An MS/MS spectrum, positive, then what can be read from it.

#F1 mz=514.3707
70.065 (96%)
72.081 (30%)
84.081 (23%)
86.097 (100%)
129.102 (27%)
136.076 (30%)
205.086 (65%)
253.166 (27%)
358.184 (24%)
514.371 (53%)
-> By mass alone: 86.097 C5H12N+, 84.081 C5H10N+, 72.081 C4H10N+, 70.065 C4H8N+. tR 148 s.

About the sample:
Organism: Mus musculus
Mass spectrometer: Q Exactive
Preparation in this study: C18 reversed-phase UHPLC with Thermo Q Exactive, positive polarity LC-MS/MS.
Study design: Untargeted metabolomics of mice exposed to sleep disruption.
Treatment: sleep disruption (group not specified)
Method: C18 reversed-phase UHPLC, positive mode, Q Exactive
Strain: C57BL/6N
Data set: ONR MouseStudy
